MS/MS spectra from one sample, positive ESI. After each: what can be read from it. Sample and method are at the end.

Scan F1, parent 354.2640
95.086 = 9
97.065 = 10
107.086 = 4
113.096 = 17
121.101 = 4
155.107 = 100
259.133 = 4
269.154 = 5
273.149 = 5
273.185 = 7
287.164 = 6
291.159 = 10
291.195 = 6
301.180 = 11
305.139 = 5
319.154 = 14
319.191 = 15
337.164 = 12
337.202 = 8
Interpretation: Peaks explained: 155.107 C9H15O2+, 113.096 C7H13O+, 97.065 C6H9O+. C20H36NO4+; most likely C20H32O4 as [M+NH4]+. No structure assigned. (p = 0.74). Eluted at 7.8 min.

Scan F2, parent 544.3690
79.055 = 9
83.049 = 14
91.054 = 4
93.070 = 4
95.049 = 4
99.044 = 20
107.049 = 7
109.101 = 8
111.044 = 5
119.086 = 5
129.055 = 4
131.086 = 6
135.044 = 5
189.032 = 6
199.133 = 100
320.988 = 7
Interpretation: C25H54NO11+; most likely C25H50O11 as [M+NH4]+. No structure assigned. A better scan would help confirm this. (p = 0.90). Eluted at 8.0 min.

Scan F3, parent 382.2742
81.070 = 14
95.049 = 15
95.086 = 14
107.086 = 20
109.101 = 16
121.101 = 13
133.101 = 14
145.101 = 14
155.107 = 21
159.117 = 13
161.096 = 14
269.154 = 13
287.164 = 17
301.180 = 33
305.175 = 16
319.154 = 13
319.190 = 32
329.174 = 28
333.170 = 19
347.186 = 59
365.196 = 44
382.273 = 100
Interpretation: Fragments with one fitting formula: 155.107 C9H15O2+, 109.101 C8H13+, 107.086 C8H11+. Eluted at 8.2 min.

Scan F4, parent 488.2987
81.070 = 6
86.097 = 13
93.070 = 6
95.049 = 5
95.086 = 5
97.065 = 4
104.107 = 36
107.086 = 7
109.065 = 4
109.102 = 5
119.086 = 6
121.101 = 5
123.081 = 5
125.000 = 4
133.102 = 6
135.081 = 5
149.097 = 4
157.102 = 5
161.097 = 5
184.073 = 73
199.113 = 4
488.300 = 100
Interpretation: Candidate ion formulas, none certain: C21H47NO9P+, score 0.74. The first would be C21H46NO9P as [M+H]+. If C21H47NO9P+: peaks explained: 184.073 C5H15NO4P+, 104.107 C5H14NO+. Eluted at 8.5 min.

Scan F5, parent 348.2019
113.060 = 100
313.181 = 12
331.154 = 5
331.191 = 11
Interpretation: [M+NH4]+ of C16H26O7; a weak lead is Tetraethylene glycol dimethacrylate, C=C(C)C(=O)OCCOCCOCCOCCOC(=O)C(=C)C or something close to it. (p = 0.51). Eluted at 8.6 min.
Possible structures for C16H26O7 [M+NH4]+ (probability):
  Tetraethylene glycol dimethacrylate, C=C(C)C(=O)OCCOCCOCCOCCOC(=O)C(=C)C 0.34
  CC=CC(=O)OCCOCCOCCOCCOC(=O)C=CC 0.04
  something else 0.62

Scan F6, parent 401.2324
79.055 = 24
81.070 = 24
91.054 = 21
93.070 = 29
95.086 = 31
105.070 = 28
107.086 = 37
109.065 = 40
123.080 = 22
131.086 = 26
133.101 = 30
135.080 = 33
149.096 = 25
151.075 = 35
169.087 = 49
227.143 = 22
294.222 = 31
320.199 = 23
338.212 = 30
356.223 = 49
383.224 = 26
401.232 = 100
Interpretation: Fragment formulas: 169.087 C9H13O3+, 109.065 C7H9O+, 107.086 C8H11+. The ion is C24H33O5+. (p = 1.00). Eluted at 8.9 min.

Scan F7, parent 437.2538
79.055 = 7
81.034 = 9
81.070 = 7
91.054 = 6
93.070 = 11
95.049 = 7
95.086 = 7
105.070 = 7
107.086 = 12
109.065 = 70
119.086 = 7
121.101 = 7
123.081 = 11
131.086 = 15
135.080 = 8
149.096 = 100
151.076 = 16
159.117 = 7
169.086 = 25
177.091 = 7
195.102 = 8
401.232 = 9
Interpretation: C24H37O7+; most likely C24H36O7 as [M+H]+. No structure assigned. (p = 0.80). Eluted at 8.9 min.

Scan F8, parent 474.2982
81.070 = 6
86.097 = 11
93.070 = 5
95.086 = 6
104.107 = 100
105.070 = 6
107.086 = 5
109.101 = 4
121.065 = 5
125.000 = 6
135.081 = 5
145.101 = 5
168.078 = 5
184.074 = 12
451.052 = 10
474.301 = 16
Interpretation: Tentative composition C24H45NO6P+. A better scan would help confirm this. (p = 0.72). Eluted at 9.0 min.

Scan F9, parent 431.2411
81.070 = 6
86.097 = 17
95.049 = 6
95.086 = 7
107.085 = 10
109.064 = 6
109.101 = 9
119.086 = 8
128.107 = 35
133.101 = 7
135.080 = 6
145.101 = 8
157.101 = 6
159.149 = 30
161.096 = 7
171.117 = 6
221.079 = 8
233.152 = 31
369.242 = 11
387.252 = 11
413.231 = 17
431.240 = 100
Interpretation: Neutral losses: H2O to 413.231, CO2 to 387.252. Fragments with one fitting formula: 159.149 C8H19N2O+, 128.107 C7H14NO+, 86.097 C5H12N+. Possible markers: 86.097 (leucine or isoleucine immonium). Eluted at 9.0 min.

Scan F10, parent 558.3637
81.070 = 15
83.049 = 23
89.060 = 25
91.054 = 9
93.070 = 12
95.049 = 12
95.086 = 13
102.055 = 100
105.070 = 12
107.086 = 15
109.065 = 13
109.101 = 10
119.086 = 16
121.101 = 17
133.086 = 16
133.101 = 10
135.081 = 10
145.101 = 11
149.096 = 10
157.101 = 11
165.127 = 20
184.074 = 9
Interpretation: Main product ions: 165.127 C11H17O+, 102.055 C4H8NO2+, 89.060 C4H9O2+, 83.049 C5H7O+. Tentative composition C29H52NO9+. (p = 0.82). Eluted at 9.7 min.

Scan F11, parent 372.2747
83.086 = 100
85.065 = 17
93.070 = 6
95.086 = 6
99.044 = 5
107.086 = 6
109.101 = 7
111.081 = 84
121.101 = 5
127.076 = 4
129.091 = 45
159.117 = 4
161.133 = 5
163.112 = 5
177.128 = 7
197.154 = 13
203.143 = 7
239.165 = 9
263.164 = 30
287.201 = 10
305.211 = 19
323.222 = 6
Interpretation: Fragment formulas: 129.091 C7H13O2+, 111.081 C7H11O+, 83.086 C6H11+. C20H38NO5+; most likely C20H34O5 as [M+NH4]+. No structure assigned. (p = 0.83). Eluted at 9.7 min.
Possible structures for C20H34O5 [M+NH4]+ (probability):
  CCC1OC(=O)C(C)C(O)C(C)C(O)C(C)CCC(=O)C(C)=CC1C 0.06
  CCC1OC(=O)C(C)=CC(C)C(O)C(C)CCC(=O)C(C)C(O)C1C 0.05
  something else 0.89

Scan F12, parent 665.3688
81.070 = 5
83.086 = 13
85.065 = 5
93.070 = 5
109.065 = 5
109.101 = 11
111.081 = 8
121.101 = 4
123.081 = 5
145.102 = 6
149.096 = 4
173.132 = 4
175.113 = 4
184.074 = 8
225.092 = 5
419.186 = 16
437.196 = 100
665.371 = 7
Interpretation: Candidate ion formulas, none certain: C39H53O9+, score 0.78. The first would be C39H52O9 as [M+H]+. If C39H53O9+: fragments: 437.196 C26H29O6+, 419.186 C26H27O5+, 109.101 C8H13+, 83.086 C6H11+. Eluted at 10.3 min.

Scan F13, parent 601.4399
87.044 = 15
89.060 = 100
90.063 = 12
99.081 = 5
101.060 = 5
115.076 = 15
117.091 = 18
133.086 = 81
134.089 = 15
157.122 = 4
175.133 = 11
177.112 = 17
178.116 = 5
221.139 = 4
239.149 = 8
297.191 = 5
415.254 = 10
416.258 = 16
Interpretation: Fragments with one fitting formula: 133.086 C6H13O3+, 117.091 C6H13O2+, 89.060 C4H9O2+. Possible markers: 133.086 (polyethylene glycol unit), 89.060 (polyethylene glycol unit). Eluted at 10.5 min.

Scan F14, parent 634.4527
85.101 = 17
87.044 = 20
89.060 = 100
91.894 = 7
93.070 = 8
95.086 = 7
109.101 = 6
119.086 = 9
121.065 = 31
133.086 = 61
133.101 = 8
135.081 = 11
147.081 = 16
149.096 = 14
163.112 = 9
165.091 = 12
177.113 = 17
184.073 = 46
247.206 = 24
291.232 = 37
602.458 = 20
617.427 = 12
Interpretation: Neutral losses: NH3 to 617.427. Fragments with one fitting formula: 133.086 C6H13O3+, 121.065 C8H9O+, 89.060 C4H9O2+. Possible markers: 133.086 (polyethylene glycol unit), 89.060 (polyethylene glycol unit). Eluted at 10.6 min.

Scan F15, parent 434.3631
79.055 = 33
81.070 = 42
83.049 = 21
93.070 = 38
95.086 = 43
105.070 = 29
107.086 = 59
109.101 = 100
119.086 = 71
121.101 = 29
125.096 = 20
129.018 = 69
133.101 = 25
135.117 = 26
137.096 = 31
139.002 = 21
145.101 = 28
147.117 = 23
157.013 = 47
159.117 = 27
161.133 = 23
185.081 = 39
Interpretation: Peaks explained: 119.086 C9H11+, 109.101 C8H13+, 107.086 C8H11+, 95.086 C7H11+. C27H48NO3+; most likely C27H44O3 as [M+NH4]+. No structure assigned. (p = 0.77). Eluted at 10.7 min.

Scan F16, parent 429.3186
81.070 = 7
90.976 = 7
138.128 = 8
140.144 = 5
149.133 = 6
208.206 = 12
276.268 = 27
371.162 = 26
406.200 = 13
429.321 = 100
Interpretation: The ion is C22H46NaO6+. Another ion of the same compound would help confirm this. Eluted at 13.0 min.

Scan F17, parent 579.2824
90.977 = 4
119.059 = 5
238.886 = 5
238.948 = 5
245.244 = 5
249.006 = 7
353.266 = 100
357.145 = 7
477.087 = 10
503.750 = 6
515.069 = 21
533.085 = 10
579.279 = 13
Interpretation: Tentatively the lipid SQMG 16:0 (C25H48O11S, [M+Na]+). A better scan would help confirm this. (p = 0.53). Eluted at 13.0 min.

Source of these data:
Source given for the study: Ocean Environmental Samples
Acquired on: Q Exactive
Study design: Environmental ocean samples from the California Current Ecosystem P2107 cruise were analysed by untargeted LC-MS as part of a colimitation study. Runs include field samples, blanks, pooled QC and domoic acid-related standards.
Method: Q Exactive
Project: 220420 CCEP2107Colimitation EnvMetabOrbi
